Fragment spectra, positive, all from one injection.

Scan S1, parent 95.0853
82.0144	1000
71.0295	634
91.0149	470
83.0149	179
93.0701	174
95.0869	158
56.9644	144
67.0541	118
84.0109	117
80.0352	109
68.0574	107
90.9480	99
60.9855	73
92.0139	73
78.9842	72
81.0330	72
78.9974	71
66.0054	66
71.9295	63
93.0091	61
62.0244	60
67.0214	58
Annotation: Ion formula C7H11+; adduct and structure open. A better scan would help confirm this. Much of the strong signal is not assigned to this ion. Observed at 358 s.

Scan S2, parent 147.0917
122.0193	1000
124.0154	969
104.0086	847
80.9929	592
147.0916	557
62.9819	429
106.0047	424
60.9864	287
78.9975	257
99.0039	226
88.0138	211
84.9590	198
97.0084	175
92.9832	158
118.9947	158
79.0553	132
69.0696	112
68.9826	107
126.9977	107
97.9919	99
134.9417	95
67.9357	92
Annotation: Ion formula C9H11N2+; adduct and structure open. A better scan would help confirm this. Much of the strong signal is not assigned to this ion. Observed at 370 s.

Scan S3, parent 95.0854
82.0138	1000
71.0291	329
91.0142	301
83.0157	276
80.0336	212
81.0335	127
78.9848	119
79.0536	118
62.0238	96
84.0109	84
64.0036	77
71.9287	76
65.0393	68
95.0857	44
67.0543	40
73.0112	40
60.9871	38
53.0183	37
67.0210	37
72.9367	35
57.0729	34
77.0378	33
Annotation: Ion formula C7H11+; adduct and structure open. A better scan would help confirm this. Much of the strong signal is not assigned to this ion. Observed at 361 s.

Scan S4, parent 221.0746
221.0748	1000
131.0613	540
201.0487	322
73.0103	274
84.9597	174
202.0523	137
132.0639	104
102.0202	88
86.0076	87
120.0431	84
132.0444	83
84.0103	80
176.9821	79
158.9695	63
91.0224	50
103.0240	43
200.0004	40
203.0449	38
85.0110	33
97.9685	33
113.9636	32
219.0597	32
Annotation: Small ions: 131.0613 C8H7N2+. Formula candidates: C11H13N2OS+, score 0.18. Observed at 337 s.

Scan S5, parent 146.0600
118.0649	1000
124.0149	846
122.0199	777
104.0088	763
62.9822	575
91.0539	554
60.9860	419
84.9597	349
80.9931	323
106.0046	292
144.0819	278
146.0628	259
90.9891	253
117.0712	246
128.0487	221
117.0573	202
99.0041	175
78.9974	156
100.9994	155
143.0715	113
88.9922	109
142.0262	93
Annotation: Tentative composition C9H8NO+. Possibly formed in the source. Much of the strong signal is not assigned to this ion. Observed at 342 s.

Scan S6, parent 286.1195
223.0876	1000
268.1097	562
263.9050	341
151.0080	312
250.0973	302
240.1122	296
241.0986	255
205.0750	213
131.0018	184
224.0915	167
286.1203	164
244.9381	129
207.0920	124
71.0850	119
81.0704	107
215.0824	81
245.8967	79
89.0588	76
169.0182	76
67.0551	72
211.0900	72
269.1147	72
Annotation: [M+H]+ of C13H20NO4P, probably CC(N)(CCP(=O)(O)CCc1ccccc1)C(=O)O. Observed at 365 s.

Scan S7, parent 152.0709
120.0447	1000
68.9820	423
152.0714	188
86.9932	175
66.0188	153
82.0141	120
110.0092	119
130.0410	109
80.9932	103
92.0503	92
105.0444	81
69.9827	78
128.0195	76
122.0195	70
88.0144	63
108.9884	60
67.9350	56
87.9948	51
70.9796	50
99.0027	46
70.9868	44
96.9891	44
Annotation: C8H10NO2+; most likely C8H9NO2 as [M+H]+. No structure assigned. Much of the strong signal is not assigned to this ion. Observed at 337 s.

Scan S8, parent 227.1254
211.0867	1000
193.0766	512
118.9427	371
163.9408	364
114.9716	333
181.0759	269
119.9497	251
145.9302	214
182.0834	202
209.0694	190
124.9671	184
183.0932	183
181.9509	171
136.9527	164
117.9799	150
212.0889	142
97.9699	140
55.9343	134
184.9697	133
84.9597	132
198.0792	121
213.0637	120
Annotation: Not annotated. Observed at 363 s.

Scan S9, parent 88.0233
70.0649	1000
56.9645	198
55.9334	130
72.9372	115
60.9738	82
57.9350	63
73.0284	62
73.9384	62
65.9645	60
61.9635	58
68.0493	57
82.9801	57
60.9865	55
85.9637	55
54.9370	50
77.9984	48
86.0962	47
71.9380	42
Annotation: Unknown. Observed at 354 s.

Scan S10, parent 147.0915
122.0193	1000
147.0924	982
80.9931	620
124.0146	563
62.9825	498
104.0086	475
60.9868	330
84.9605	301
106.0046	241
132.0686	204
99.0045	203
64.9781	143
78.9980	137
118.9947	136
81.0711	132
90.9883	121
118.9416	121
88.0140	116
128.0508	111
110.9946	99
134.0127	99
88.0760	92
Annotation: Ion formula C9H11N2+; adduct and structure open. A better scan would help confirm this. Much of the strong signal is not assigned to this ion. Observed at 373 s.

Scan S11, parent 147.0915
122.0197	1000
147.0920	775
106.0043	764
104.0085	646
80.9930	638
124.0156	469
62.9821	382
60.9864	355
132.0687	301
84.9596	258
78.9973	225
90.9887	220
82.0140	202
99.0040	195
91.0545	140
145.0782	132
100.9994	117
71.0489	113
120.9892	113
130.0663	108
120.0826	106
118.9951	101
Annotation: Ion formula C9H11N2+; adduct and structure open. A better scan would help confirm this. Much of the strong signal is not assigned to this ion. Observed at 371 s.

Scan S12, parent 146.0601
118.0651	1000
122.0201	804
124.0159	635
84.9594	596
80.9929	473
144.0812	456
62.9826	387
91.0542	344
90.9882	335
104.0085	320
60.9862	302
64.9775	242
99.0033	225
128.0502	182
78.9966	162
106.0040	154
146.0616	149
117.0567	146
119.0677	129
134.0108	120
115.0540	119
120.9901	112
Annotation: Tentative composition C9H8NO+. Possibly formed in the source. Much of the strong signal is not assigned to this ion. Observed at 341 s.

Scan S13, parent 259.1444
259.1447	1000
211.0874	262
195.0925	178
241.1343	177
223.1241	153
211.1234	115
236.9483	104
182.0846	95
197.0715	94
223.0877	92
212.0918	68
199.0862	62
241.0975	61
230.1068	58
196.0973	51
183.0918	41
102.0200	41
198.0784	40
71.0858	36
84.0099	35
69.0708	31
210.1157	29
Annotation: Reads as calcium adduct ion (CaC9H23N4O2+). Observed at 344 s.

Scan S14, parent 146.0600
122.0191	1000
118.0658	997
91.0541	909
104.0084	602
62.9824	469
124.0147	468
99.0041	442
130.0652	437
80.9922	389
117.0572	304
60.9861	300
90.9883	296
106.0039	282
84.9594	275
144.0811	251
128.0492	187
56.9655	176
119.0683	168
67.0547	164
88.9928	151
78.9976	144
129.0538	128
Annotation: Tentative composition C9H8NO+. Possibly formed in the source. Much of the strong signal is not assigned to this ion. Observed at 344 s.

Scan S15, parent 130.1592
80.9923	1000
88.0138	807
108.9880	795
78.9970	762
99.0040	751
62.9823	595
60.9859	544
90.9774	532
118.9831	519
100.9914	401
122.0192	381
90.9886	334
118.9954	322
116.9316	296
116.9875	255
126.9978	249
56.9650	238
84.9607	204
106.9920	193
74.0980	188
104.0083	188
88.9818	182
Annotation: Tentative composition C8H20N+. A better scan would help confirm this. Much of the strong signal is not assigned to this ion. Observed at 332 s.

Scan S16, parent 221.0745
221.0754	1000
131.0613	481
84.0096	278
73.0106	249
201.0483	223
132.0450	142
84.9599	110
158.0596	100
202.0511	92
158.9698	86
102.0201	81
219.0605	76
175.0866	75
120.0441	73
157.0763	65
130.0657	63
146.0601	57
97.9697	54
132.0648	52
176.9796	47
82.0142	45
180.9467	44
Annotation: Small ions: 157.0763 C10H9N2+, 130.0657 C9H8N+. Observed at 339 s.

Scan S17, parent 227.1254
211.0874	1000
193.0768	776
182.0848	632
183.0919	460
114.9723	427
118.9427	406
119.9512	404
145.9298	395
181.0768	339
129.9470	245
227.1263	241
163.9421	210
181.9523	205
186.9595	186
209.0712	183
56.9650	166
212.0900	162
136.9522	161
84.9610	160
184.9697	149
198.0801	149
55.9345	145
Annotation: Unknown. Observed at 361 s.

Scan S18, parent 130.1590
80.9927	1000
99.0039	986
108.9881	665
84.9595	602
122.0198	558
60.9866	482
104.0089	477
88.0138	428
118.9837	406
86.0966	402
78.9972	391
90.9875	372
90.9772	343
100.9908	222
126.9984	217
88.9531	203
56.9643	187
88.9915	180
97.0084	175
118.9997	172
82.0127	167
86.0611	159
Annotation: Tentative composition C8H20N+. A better scan would help confirm this. Much of the strong signal is not assigned to this ion. Observed at 332 s.

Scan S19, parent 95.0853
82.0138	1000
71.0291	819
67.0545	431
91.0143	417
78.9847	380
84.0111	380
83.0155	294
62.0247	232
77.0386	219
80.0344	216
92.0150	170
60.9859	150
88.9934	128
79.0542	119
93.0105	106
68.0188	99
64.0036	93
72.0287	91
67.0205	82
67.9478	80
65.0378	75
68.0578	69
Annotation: Ion formula C7H11+; adduct and structure open. A better scan would help confirm this. Much of the strong signal is not assigned to this ion. Observed at 356 s.

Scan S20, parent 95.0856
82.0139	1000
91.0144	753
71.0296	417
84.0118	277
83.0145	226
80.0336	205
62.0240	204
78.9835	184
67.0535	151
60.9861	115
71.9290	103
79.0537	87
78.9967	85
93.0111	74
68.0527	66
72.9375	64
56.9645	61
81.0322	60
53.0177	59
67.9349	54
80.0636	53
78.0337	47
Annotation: Ion formula C7H11+; adduct and structure open. A better scan would help confirm this. Much of the strong signal is not assigned to this ion. Observed at 362 s.

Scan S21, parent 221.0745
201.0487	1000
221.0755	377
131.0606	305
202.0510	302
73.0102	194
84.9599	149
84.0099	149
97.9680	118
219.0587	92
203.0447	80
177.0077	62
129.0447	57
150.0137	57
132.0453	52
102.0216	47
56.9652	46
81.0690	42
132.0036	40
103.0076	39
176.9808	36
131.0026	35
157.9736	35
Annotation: Small ions: 131.0606 C8H7N2+, 129.0447 C8H5N2+. Observed at 334 s.

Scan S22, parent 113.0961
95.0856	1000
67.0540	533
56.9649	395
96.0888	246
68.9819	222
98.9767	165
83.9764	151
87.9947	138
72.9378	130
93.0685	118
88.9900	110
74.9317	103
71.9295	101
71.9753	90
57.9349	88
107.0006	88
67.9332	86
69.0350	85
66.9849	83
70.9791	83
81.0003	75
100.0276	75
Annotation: Ion formula C7H13O+; adduct and structure open. Much of the strong signal is not assigned to this ion. Observed at 357 s.

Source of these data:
Sample origin: Pseudomonas protegens
Instrument: maXis
Preparation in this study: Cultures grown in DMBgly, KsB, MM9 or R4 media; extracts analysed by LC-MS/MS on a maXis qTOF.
Medium: DMBgly
Strain: Pf5
Dataset: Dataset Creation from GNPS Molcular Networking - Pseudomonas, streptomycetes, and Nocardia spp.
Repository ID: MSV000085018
